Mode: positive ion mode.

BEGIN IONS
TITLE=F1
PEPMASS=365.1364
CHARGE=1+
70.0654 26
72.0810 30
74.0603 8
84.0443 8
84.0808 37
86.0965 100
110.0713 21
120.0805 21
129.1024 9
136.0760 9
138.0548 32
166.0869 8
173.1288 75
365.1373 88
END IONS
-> Low-mass fragments fit 166.0869 C9H12NO2+, 136.0760 C8H10NO+, 129.1024 C6H13N2O+, 120.0805 C8H10N+, 110.0713 C5H8N3+, 86.0965 C5H12N+, 84.0808 C5H10N+, 84.0443 C4H6NO+, 74.0603 C3H8NO+, 72.0810 C4H10N+, 70.0654 C4H8N+. Commonly read as 120.0805 (phenylalanine immonium), 110.0713 (histidine immonium), 86.0965 (leucine or isoleucine immonium), though other structures fit. Ranked ion formulas (unconfirmed): C14H25N2O7S+ (score 0.08, explains 88%). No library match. Eluted at 174 s.

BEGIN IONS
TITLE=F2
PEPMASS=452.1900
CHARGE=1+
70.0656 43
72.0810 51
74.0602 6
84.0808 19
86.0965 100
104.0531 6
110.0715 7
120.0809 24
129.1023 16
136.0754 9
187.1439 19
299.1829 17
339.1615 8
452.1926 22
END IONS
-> Low-mass fragments fit 129.1023 C6H13N2O+, 120.0809 C8H10N+, 86.0965 C5H12N+, 84.0808 C5H10N+, 74.0602 C3H8NO+, 72.0810 C4H10N+, 70.0656 C4H8N+. Commonly read as 120.0809 (phenylalanine immonium), 86.0965 (leucine or isoleucine immonium), 84.0808 (lysine or pipecolate immonium), though other structures fit. Ranked ion formulas (unconfirmed): C21H27N5NaO5+ (score 0.15, explains 87%). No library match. Eluted at 175 s.

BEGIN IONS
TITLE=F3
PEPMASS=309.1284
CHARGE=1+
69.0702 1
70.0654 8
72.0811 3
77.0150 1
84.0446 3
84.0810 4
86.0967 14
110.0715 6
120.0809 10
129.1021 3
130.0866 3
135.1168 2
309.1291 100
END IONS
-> Tentative composition C11H21N2O8+. The call may need more than this one scan. (p = 0.57). Eluted at 176 s.
Chance of each structure for C11H20N2O8 [M+H]+: NC(=O)CCC(NCC(=O)C(O)C(O)C(O)CO)C(=O)O: 0.22; something else: 0.78
Peak formulas, by exact mass: 69.0702 C5H9+; 70.0654 C4H8N+; 72.0811 C4H10N+; 84.0446 C4H6NO+; 84.0810 C5H10N+; 86.0967 C5H12N+; 120.0809 C8H10N+; 129.1021 C6H13N2O+; 130.0866 C6H12NO2+; 135.1168 C10H15+; 309.1291 C11H21N2O8+ (precursor)

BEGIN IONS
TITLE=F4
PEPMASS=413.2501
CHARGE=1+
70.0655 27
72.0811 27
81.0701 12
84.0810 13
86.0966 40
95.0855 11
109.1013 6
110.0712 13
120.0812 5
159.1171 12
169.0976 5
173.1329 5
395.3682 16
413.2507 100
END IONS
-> Low-mass fragments fit 173.1329 C13H17+, 159.1171 C12H15+, 120.0812 C8H10N+, 110.0712 C5H8N3+, 109.1013 C8H13+, 95.0855 C7H11+, 86.0966 C5H12N+, 84.0810 C5H10N+, 81.0701 C6H9+, 72.0811 C4H10N+, 70.0655 C4H8N+. Commonly read as 110.0712 (histidine immonium), 86.0966 (leucine or isoleucine immonium), 84.0810 (lysine or pipecolate immonium), though other structures fit. Ranked ion formulas (unconfirmed): C18H33N6O5+ (score 0.30, explains 90%). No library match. Eluted at 176 s.

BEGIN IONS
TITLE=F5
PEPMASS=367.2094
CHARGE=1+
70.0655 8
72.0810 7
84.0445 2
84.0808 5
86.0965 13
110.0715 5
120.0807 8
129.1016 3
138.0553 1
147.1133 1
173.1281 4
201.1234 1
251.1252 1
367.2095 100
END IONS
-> Low-mass fragments fit 138.0553 C7H8NO2+, 120.0807 C8H10N+, 86.0965 C5H12N+, 84.0808 C5H10N+, 84.0445 C4H6NO+, 72.0810 C4H10N+, 70.0655 C4H8N+. Commonly read as 120.0807 (phenylalanine immonium), 86.0965 (leucine or isoleucine immonium), 84.0808 (lysine or pipecolate immonium), though other structures fit. No confident formula. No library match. Eluted at 176 s.

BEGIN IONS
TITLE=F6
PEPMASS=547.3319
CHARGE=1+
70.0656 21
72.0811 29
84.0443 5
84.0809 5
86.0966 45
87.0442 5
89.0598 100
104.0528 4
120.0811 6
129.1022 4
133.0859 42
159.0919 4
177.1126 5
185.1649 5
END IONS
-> Low-mass fragments fit 120.0811 C8H10N+, 89.0598 C4H9O2+, 86.0966 C5H12N+, 84.0809 C5H10N+, 72.0811 C4H10N+, 70.0656 C4H8N+. Commonly read as 89.0598 (polyethylene glycol unit), 86.0966 (leucine or isoleucine immonium), 70.0656 (proline immonium), though other structures fit. No confident formula. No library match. Eluted at 177 s.

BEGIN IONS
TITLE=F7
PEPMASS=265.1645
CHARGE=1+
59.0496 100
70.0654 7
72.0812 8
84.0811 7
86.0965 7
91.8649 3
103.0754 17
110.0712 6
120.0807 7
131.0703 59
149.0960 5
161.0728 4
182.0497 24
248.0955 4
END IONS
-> Ion C12H25O6+, likely [M+H]+ of C12H24O6; structure open. This scan alone may not settle the call. (p = 0.78). Eluted at 178 s.
Peak formulas, by exact mass: 59.0496 C3H7O+; 103.0754 C5H11O2+; 131.0703 C6H11O3+; 149.0960 C10H13O+

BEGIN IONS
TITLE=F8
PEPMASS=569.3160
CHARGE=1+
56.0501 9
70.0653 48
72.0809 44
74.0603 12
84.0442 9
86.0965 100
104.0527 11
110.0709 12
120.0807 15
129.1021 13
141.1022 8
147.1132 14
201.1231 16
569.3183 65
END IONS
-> Low-mass fragments fit 147.1132 C6H15N2O2+, 120.0807 C8H10N+, 110.0709 C5H8N3+, 86.0965 C5H12N+, 84.0442 C4H6NO+, 74.0603 C3H8NO+, 72.0809 C4H10N+, 70.0653 C4H8N+, 56.0501 C3H6N+. Commonly read as 86.0965 (leucine or isoleucine immonium), 70.0653 (proline immonium), though other structures fit. No confident formula. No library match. Eluted at 178 s.

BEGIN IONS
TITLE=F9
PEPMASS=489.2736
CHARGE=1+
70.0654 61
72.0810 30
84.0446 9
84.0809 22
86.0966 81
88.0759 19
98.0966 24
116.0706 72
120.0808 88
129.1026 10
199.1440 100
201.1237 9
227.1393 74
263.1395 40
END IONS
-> Low-mass fragments fit 129.1026 C6H13N2O+, 120.0808 C8H10N+, 116.0706 C5H10NO2+, 98.0966 C6H12N+, 88.0759 C4H10NO+, 86.0966 C5H12N+, 84.0809 C5H10N+, 84.0446 C4H6NO+, 72.0810 C4H10N+, 70.0654 C4H8N+. Commonly read as 120.0808 (phenylalanine immonium), 86.0966 (leucine or isoleucine immonium), 84.0809 (lysine or pipecolate immonium), though other structures fit. Ranked ion formulas (unconfirmed): C30H37N2O4+ (score 0.37, explains 95%). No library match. Eluted at 178 s.

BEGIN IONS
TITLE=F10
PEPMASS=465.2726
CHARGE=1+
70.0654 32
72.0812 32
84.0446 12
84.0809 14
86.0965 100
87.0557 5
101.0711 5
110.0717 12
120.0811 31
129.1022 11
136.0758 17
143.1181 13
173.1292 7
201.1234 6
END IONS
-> Tentative composition C23H37N4O6+. (p = 0.71). Eluted at 179 s.
Peak formulas, by exact mass: 70.0654 C4H8N+; 72.0812 C4H10N+; 84.0446 C4H6NO+; 84.0809 C5H10N+; 86.0965 C5H12N+; 87.0557 C3H7N2O+; 101.0711 C4H9N2O+; 110.0717 C5H8N3+; 120.0811 C8H10N+; 129.1022 C6H13N2O+; 136.0758 C8H10NO+; 143.1181 C7H15N2O+; 173.1292 C8H17N2O2+; 201.1234 C9H17N2O3+

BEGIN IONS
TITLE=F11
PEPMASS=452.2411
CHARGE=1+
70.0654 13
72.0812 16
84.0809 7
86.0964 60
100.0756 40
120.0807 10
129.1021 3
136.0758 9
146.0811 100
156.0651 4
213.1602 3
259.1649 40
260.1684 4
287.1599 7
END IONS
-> Ion C22H34N3O7+, likely [M+H]+ of C22H33N3O7; structure open. (p = 0.88). Eluted at 180 s.
Peak formulas, by exact mass: 70.0654 C4H8N+; 72.0812 C4H10N+; 84.0809 C5H10N+; 86.0964 C5H12N+; 100.0756 C5H10NO+; 120.0807 C8H10N+; 136.0758 C8H10NO+; 146.0811 C6H12NO3+; 259.1649 C12H23N2O4+; 287.1599 C13H23N2O5+

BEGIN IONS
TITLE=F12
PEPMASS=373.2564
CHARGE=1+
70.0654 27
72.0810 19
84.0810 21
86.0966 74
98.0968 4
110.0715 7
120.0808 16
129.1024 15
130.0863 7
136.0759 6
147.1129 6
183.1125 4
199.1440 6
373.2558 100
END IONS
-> Low-mass fragments fit 147.1129 C6H15N2O2+, 136.0759 C8H10NO+, 130.0863 C6H12NO2+, 129.1024 C6H13N2O+, 120.0808 C8H10N+, 98.0968 C6H12N+, 86.0966 C5H12N+, 84.0810 C5H10N+, 72.0810 C4H10N+, 70.0654 C4H8N+. Commonly read as 120.0808 (phenylalanine immonium), 86.0966 (leucine or isoleucine immonium), 84.0810 (lysine or pipecolate immonium), though other structures fit. No confident formula. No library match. Eluted at 180 s.

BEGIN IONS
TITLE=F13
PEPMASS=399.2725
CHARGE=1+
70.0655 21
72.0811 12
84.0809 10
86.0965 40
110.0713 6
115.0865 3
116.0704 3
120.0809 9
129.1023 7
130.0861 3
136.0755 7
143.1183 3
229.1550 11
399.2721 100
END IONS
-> Low-mass fragments fit 143.1183 C7H15N2O+, 129.1023 C6H13N2O+, 120.0809 C8H10N+, 116.0704 C5H10NO2+, 115.0865 C5H11N2O+, 110.0713 C5H8N3+, 86.0965 C5H12N+, 84.0809 C5H10N+, 72.0811 C4H10N+, 70.0655 C4H8N+. Commonly read as 120.0809 (phenylalanine immonium), 86.0965 (leucine or isoleucine immonium), 84.0809 (lysine or pipecolate immonium), though other structures fit. No confident formula. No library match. Eluted at 181 s.

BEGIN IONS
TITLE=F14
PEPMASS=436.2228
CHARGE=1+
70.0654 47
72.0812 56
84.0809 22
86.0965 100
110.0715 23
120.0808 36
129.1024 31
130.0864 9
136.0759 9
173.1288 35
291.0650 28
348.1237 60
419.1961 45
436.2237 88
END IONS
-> Ion C25H30N3O4+, likely [M+H]+ of C25H29N3O4; structure open. This scan alone may not settle the call. (p = 0.83). Eluted at 182 s.
Chance of each structure for C25H29N3O4 [M+H]+: Cadabicine, O=C1C=Cc2ccc(O)c(c2)Oc2ccc(cc2)C=CC(=O)NCCCNCCCCN1: 0.17; O=C1C=Cc2ccc(cc2)Oc2cc(ccc2O)C=CC(=O)NCCCNCCCCN1 (in silico): 0.05; something else: 0.78
Peak formulas, by exact mass: 70.0654 C4H8N+; 72.0812 C4H10N+; 84.0809 C5H10N+; 86.0965 C5H12N+; 110.0715 C5H8N3+; 120.0808 C8H10N+; 129.1024 C6H13N2O+; 130.0864 C6H12NO2+; 136.0759 C8H10NO+; 173.1288 C8H17N2O2+; 291.0650 C18H11O4+; 348.1237 C21H18NO4+ (C4H12N2 lost); 419.1961 C25H27N2O4+ (NH3 lost); 436.2237 C25H30N3O4+ (precursor)

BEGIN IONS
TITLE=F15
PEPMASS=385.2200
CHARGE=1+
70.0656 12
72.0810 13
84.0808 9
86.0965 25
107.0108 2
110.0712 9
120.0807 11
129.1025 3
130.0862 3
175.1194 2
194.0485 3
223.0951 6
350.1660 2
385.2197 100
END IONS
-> Low-mass fragments fit 129.1025 C6H13N2O+, 120.0807 C8H10N+, 110.0712 C5H8N3+, 86.0965 C5H12N+, 84.0808 C5H10N+, 72.0810 C4H10N+, 70.0656 C4H8N+. Commonly read as 120.0807 (phenylalanine immonium), 110.0712 (histidine immonium), 86.0965 (leucine or isoleucine immonium), though other structures fit. No confident formula. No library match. Eluted at 182 s.

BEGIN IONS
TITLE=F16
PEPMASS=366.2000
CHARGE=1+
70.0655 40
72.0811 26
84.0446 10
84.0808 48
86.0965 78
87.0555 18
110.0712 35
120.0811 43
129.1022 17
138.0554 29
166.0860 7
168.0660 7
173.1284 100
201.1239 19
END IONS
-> Tentative composition C18H28N3O5+. This scan alone may not settle the call. (p = 0.67). Eluted at 182 s.
Peak formulas, by exact mass: 70.0655 C4H8N+; 72.0811 C4H10N+; 84.0446 C4H6NO+; 84.0808 C5H10N+; 86.0965 C5H12N+; 87.0555 C3H7N2O+; 110.0712 C5H8N3+; 120.0811 C8H10N+; 129.1022 C6H13N2O+; 138.0554 C7H8NO2+; 166.0860 C9H12NO2+; 168.0660 C8H10NO3+; 173.1284 C8H17N2O2+; 201.1239 C9H17N2O3+

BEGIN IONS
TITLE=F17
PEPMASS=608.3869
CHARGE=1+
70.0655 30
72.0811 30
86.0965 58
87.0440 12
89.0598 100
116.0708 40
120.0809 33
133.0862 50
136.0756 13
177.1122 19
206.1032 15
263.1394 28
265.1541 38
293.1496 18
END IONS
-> Tentative composition C26H58NO14+. This scan alone may not settle the call. (p = 0.72). Eluted at 182 s.
Peak formulas, by exact mass: 87.0440 C4H7O2+; 89.0598 C4H9O2+; 133.0862 C6H13O3+; 177.1122 C8H17O4+; 206.1032 C8H16NO5+

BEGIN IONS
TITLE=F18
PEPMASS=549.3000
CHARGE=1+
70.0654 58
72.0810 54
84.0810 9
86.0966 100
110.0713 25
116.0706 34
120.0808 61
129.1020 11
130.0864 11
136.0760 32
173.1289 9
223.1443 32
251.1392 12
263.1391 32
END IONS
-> Tentative composition C24H42N6NaO7+. Another ion of the same compound would help confirm this. (p = 0.56). Eluted at 183 s.
Peak formulas, by exact mass: 70.0654 C4H8N+; 72.0810 C4H10N+; 84.0810 C5H10N+; 86.0966 C5H12N+; 110.0713 C5H8N3+; 116.0706 C5H10NO2+; 120.0808 C8H10N+; 129.1020 C6H13N2O+; 130.0864 C6H12NO2+; 136.0760 C8H10NO+; 173.1289 C8H17N2O2+; 223.1443 C12H19N2O2+; 251.1392 C13H19N2O3+; 263.1391 C14H19N2O3+

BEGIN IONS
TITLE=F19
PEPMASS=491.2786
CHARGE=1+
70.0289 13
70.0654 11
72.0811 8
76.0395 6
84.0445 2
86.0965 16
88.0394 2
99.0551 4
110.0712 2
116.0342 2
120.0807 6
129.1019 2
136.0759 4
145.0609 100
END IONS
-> Low-mass fragments fit 145.0609 C5H9N2O3+, 120.0807 C8H10N+, 86.0965 C5H12N+, 76.0395 C2H6NO2+, 72.0811 C4H10N+, 70.0654 C4H8N+, 70.0289 C3H4NO+. Commonly read as 86.0965 (leucine or isoleucine immonium), though other structures fit. No confident formula. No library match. Eluted at 183 s.

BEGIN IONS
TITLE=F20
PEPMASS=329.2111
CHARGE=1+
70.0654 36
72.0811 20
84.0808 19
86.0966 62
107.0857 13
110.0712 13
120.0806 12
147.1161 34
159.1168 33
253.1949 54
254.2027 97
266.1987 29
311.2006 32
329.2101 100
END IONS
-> Mass differences fit H2O to 311.2006. Low-mass fragments fit 159.1168 C12H15+, 147.1161 C11H15+, 120.0806 C8H10N+, 110.0712 C5H8N3+, 107.0857 C8H11+, 86.0966 C5H12N+, 84.0808 C5H10N+, 72.0811 C4H10N+, 70.0654 C4H8N+. Commonly read as 86.0966 (leucine or isoleucine immonium), 84.0808 (lysine or pipecolate immonium), 70.0654 (proline immonium), though other structures fit. No confident formula. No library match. Eluted at 184 s.

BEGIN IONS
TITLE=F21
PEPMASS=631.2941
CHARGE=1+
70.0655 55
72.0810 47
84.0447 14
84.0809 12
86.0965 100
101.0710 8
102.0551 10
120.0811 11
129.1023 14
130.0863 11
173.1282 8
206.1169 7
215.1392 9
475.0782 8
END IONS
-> Low-mass fragments fit 130.0863 C6H12NO2+, 129.1023 C6H13N2O+, 120.0811 C8H10N+, 102.0551 C4H8NO2+, 101.0710 C4H9N2O+, 86.0965 C5H12N+, 84.0809 C5H10N+, 84.0447 C4H6NO+, 72.0810 C4H10N+, 70.0655 C4H8N+. Commonly read as 86.0965 (leucine or isoleucine immonium), 70.0655 (proline immonium), though other structures fit. No confident formula. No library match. Eluted at 184 s.

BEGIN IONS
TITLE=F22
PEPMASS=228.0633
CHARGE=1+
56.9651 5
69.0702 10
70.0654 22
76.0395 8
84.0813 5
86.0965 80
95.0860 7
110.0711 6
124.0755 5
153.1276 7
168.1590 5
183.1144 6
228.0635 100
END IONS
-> Low-mass fragments fit 110.0711 C5H8N3+, 86.0965 C5H12N+, 84.0813 C5H10N+, 76.0395 C2H6NO2+, 70.0654 C4H8N+, 69.0702 C5H9+. Commonly read as 86.0965 (leucine or isoleucine immonium), 70.0654 (proline immonium), though other structures fit. Ranked ion formulas (unconfirmed): C6H15NO6P+ (score 0.27, explains 56%). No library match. Eluted at 184 s.

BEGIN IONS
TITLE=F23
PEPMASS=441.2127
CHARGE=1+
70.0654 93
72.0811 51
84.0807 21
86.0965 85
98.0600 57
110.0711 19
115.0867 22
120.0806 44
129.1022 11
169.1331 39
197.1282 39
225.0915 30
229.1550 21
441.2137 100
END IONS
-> Ion C23H29N4O5+, likely [M+H]+ of C23H28N4O5; structure open. This scan alone may not settle the call. (p = 0.71). Eluted at 185 s.
Peak formulas, by exact mass: 70.0654 C4H8N+; 72.0811 C4H10N+; 84.0807 C5H10N+; 86.0965 C5H12N+; 98.0600 C5H8NO+; 110.0711 C5H8N3+; 115.0867 C5H11N2O+; 120.0806 C8H10N+; 129.1022 C6H13N2O+; 169.1331 C9H17N2O+; 197.1282 C10H17N2O2+; 225.0915 C15H13O2+; 229.1550 C11H21N2O3+; 441.2137 C23H29N4O5+ (precursor)

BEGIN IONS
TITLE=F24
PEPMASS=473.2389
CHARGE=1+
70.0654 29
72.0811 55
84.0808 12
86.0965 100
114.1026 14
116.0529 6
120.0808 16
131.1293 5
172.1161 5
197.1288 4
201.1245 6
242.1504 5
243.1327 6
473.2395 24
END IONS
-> Tentative composition C24H33N4O6+. Another ion of the same compound would help confirm this. (p = 0.62). Eluted at 185 s.
Peak formulas, by exact mass: 70.0654 C4H8N+; 72.0811 C4H10N+; 84.0808 C5H10N+; 86.0965 C5H12N+; 114.1026 C5H12N3+; 120.0808 C8H10N+; 131.1293 C5H15N4+; 197.1288 C10H17N2O2+; 201.1245 C9H17N2O3+; 242.1504 C11H20N3O3+; 473.2395 C24H33N4O6+ (precursor)

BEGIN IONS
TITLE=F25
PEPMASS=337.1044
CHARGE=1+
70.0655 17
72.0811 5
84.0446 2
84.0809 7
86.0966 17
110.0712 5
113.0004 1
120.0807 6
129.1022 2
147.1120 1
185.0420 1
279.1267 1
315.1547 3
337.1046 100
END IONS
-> Low-mass fragments fit 120.0807 C8H10N+, 110.0712 C5H8N3+, 86.0966 C5H12N+, 84.0809 C5H10N+, 84.0446 C4H6NO+, 72.0811 C4H10N+, 70.0655 C4H8N+. Commonly read as 120.0807 (phenylalanine immonium), 110.0712 (histidine immonium), 86.0966 (leucine or isoleucine immonium), though other structures fit. Ranked ion formulas (unconfirmed): C16H13N6O3+ (score 0.26, explains 82%). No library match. Eluted at 186 s.

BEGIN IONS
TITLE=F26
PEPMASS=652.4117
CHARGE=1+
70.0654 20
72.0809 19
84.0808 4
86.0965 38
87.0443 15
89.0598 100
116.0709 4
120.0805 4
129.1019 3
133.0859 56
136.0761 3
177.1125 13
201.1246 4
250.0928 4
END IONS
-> Tentative composition C28H62NO15+. Likely class: Organooxygen compounds. (p = 0.90). Eluted at 186 s.
Peak formulas, by exact mass: 87.0443 C4H7O2+; 89.0598 C4H9O2+; 133.0859 C6H13O3+; 177.1125 C8H17O4+; 250.0928 C9H16NO7+

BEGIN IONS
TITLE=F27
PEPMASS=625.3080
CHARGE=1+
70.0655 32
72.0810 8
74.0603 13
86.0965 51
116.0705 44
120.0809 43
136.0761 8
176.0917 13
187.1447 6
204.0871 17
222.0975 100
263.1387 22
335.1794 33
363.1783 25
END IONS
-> Tentative composition C29H45N4O11+. (p = 0.68). Eluted at 187 s.
Peak formulas, by exact mass: 70.0655 C4H8N+; 72.0810 C4H10N+; 74.0603 C3H8NO+; 86.0965 C5H12N+; 116.0705 C5H10NO2+; 120.0809 C8H10N+; 136.0761 C8H10NO+; 176.0917 C7H14NO4+; 187.1447 C9H19N2O2+; 204.0871 C8H14NO5+; 222.0975 C8H16NO6+; 263.1387 C14H19N2O3+; 335.1794 C26H23+

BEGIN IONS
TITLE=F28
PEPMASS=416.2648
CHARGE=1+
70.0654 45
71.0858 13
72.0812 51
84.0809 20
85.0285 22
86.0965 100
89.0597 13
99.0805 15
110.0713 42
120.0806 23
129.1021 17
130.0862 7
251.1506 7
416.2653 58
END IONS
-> Tentatively the lipid CAR 14:2;O3 (C21H37NO7, [M+H]+). This scan alone may not settle the call. (p = 0.54). Eluted at 187 s.
Peak formulas, by exact mass: 70.0654 C4H8N+; 71.0858 C5H11+; 72.0812 C4H10N+; 84.0809 C5H10N+; 85.0285 C4H5O2+; 86.0965 C5H12N+; 89.0597 C4H9O2+; 99.0805 C6H11O+; 120.0806 C8H10N+; 130.0862 C6H12NO2+; 416.2653 C21H38NO7+ (precursor)

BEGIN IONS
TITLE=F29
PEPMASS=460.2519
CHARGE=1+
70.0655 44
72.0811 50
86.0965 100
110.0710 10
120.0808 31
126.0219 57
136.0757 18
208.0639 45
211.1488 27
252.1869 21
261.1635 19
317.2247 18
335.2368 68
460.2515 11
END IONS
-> Low-mass fragments fit 120.0808 C8H10N+, 110.0710 C5H8N3+, 86.0965 C5H12N+, 72.0811 C4H10N+, 70.0655 C4H8N+. Commonly read as 120.0808 (phenylalanine immonium), 86.0965 (leucine or isoleucine immonium), 70.0655 (proline immonium), though other structures fit. No confident formula. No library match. Eluted at 188 s.

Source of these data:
Organism or sample type: Mus musculus
MS platform: Q Exactive
Sample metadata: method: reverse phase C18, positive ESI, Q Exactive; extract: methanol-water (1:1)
Title: ABX 3D Mouse Plates 1-16
Tags: 3DMouse
